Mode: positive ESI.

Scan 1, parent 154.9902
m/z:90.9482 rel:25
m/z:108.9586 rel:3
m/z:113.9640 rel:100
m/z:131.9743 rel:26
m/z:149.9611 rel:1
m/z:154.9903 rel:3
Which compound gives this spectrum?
Reads as inorganic or metal-containing ion. Confidence 0.65. Retention 807 s.

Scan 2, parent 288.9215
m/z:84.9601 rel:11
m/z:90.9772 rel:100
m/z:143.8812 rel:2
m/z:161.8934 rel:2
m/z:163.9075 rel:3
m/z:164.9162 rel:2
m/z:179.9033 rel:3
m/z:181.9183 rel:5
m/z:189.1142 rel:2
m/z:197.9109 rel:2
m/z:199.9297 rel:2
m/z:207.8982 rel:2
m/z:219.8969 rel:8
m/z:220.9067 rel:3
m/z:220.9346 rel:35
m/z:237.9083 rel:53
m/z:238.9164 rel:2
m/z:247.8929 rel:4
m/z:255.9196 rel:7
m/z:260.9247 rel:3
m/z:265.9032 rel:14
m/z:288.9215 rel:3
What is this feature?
Reads as inorganic or metal-containing ion. Confidence 0.80. Retention 808 s.

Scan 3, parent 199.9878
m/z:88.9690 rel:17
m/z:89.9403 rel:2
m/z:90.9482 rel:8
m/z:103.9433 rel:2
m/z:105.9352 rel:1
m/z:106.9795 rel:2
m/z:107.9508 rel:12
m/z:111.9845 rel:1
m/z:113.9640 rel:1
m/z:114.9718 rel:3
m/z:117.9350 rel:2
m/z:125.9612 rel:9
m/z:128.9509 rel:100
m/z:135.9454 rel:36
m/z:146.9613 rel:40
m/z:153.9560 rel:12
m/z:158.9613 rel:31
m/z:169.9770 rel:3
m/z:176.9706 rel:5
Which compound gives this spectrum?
Reads as inorganic or metal-containing ion. Confidence 0.80. Retention 808 s.

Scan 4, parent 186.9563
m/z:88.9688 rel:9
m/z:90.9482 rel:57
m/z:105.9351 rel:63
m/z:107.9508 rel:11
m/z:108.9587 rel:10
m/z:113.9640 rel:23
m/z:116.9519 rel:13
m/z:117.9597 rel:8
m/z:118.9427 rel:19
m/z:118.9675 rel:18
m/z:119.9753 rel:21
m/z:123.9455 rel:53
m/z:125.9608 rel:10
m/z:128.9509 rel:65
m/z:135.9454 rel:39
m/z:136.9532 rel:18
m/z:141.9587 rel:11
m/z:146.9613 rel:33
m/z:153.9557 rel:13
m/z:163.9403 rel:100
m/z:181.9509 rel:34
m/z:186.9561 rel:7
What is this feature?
Reads as inorganic or metal-containing ion. Confidence 0.80. Retention 809 s.

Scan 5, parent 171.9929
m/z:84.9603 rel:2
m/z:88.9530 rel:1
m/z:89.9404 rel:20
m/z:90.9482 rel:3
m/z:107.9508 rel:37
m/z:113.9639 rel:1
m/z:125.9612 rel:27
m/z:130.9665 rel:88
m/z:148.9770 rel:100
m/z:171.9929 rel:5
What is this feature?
Reads as inorganic or metal-containing ion. Confidence 0.80. Retention 809 s.

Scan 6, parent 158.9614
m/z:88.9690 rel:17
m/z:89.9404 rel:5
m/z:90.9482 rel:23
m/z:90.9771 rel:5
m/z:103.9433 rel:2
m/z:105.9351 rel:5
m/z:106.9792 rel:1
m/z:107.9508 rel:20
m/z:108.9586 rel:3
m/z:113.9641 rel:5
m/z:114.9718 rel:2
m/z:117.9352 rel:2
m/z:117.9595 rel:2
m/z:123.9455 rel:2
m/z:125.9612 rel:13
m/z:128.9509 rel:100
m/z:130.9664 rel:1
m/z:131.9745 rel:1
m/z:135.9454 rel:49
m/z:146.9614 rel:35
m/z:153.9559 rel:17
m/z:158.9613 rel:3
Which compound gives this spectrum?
Reads as inorganic or metal-containing ion. Confidence 0.80. Retention 812 s.

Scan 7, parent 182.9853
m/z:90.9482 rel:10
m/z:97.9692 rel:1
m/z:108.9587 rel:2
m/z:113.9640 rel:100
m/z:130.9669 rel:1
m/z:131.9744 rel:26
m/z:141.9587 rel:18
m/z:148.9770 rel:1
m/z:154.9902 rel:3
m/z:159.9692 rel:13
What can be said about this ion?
Reads as inorganic or metal-containing ion. Confidence 0.80. Retention 812 s.

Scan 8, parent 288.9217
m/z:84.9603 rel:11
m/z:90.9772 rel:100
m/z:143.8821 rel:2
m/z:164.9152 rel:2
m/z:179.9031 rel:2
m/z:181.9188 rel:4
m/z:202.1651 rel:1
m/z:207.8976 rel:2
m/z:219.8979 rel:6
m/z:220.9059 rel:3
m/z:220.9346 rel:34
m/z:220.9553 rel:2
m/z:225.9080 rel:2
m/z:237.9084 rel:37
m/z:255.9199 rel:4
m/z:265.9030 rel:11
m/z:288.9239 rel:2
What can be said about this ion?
Reads as inorganic or metal-containing ion. Confidence 0.80. Retention 813 s.

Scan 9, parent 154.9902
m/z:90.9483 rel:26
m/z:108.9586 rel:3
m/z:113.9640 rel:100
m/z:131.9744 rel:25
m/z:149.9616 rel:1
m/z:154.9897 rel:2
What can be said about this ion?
Reads as inorganic or metal-containing ion. Confidence 0.65. Retention 813 s.

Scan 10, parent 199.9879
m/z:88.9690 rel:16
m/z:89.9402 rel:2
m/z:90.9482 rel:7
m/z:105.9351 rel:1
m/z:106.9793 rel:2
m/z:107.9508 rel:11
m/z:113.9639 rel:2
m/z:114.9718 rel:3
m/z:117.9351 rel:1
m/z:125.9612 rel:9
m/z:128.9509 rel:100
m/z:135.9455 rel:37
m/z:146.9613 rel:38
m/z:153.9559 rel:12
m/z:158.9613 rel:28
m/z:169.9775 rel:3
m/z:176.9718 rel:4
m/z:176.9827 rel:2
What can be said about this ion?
Reads as inorganic or metal-containing ion. Confidence 0.80. Retention 814 s.

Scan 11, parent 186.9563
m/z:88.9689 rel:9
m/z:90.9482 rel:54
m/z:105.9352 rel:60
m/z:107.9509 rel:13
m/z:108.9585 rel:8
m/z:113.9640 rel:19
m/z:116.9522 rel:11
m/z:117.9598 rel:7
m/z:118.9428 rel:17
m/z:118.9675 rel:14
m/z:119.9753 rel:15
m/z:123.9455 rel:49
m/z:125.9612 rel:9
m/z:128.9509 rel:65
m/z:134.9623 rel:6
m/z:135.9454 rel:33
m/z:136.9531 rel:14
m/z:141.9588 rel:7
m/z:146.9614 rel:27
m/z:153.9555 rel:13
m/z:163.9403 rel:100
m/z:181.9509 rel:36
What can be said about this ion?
Reads as inorganic or metal-containing ion. Confidence 0.80. Retention 814 s.

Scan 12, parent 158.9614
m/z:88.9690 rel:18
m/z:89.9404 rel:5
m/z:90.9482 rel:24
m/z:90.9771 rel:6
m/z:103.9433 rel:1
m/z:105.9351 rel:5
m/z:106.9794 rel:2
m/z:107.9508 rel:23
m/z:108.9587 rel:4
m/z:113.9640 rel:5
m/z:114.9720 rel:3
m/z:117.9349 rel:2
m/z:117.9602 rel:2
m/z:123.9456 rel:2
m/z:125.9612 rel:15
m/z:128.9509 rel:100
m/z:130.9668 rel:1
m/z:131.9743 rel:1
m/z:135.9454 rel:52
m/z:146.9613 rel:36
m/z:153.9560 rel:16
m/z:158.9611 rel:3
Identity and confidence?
Reads as inorganic or metal-containing ion. Confidence 0.80. Retention 817 s.

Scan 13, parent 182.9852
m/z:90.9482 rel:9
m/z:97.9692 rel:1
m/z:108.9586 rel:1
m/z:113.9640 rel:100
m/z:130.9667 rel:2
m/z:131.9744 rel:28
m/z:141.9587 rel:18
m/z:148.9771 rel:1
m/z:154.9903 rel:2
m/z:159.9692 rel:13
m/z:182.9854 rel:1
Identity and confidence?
Reads as inorganic or metal-containing ion. Confidence 0.80. Retention 817 s.

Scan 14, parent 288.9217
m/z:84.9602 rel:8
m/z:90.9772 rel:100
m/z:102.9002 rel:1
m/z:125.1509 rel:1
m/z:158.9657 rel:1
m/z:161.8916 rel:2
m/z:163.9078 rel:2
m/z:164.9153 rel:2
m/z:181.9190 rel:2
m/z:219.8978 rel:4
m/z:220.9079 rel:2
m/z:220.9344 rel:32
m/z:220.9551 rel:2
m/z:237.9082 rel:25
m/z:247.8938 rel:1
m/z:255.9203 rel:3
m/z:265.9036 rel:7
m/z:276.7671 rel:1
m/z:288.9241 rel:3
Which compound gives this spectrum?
Reads as inorganic or metal-containing ion. Confidence 0.80. Retention 818 s.

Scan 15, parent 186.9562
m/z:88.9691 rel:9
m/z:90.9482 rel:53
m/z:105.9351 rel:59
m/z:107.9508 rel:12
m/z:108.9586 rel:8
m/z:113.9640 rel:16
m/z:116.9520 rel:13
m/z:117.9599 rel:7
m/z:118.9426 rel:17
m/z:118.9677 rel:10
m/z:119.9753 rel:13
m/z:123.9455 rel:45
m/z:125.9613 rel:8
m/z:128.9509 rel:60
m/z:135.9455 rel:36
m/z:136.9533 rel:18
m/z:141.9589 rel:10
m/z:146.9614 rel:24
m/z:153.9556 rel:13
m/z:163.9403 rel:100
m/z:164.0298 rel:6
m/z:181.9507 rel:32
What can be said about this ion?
Reads as inorganic or metal-containing ion. Confidence 0.80. Retention 819 s.

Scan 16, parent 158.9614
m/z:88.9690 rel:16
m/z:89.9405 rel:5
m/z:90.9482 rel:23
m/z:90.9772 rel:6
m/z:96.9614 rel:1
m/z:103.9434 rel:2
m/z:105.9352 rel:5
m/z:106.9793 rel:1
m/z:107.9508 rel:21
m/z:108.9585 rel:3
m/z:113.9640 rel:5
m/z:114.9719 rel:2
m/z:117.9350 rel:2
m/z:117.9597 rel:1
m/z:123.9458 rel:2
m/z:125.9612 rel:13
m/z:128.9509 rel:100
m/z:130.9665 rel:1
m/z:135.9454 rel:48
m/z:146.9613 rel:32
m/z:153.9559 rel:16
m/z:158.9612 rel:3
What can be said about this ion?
Reads as inorganic or metal-containing ion. Confidence 0.80. Retention 823 s.

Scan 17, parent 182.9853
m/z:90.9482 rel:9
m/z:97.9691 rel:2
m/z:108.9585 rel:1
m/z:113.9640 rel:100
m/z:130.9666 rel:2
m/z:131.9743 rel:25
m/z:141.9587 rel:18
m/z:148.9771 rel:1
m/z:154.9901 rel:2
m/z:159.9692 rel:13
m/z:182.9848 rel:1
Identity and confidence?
Reads as inorganic or metal-containing ion. Confidence 0.80. Retention 823 s.

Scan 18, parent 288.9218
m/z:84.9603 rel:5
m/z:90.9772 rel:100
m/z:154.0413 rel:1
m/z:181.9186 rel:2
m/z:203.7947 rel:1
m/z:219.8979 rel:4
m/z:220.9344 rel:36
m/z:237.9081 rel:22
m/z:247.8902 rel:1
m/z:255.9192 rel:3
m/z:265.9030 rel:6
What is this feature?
Reads as inorganic or metal-containing ion. Confidence 0.80. Retention 823 s.

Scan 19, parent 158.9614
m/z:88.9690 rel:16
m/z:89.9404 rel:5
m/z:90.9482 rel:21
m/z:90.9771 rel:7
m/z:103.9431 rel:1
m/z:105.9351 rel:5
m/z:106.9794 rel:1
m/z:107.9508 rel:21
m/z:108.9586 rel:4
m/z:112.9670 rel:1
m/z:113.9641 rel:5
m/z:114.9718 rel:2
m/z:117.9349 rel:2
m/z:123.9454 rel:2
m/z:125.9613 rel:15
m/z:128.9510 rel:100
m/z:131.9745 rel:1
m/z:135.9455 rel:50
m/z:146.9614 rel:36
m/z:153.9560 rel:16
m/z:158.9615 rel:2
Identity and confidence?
Reads as inorganic or metal-containing ion. Confidence 0.80. Retention 828 s.

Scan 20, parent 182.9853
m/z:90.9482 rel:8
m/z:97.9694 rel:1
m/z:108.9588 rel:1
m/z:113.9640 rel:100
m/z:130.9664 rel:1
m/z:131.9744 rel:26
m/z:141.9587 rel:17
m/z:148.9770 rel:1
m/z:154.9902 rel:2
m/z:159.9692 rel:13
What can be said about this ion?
Reads as inorganic or metal-containing ion. Confidence 0.80. Retention 828 s.

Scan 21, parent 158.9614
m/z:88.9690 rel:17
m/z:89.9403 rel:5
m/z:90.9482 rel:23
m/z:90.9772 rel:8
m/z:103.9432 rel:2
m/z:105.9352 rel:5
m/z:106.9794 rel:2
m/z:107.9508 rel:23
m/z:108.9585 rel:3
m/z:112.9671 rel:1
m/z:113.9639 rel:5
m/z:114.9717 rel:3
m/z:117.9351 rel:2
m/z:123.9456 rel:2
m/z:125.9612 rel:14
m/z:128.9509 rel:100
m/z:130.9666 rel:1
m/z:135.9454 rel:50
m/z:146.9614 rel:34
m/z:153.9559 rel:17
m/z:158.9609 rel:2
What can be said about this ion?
Reads as inorganic or metal-containing ion. Confidence 0.80. Retention 833 s.

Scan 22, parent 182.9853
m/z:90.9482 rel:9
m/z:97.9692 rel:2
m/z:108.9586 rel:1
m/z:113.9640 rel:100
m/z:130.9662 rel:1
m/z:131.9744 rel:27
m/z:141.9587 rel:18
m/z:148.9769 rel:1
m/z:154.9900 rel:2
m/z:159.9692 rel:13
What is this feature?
Reads as inorganic or metal-containing ion. Confidence 0.80. Retention 834 s.

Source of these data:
Instrument: Q Exactive
Study design: LC-MS/MS analysis of a mixture of xenobiotic authentic standards at 100 ng/mL, used as a test set for GNPS and SIRIUS annotation. No biological comparison is designed.
Preparation in this study: Xenobiotic standards mixture at 100 ng/mL analysed by LC-MS/MS on a Q Exactive.
This injection: dose: 100 ng/mL; method: Q Exactive LC-MS/MS; run type: standard
Data set: SIRIUS-Test-Set-Xenbiotic Standards
MassIVE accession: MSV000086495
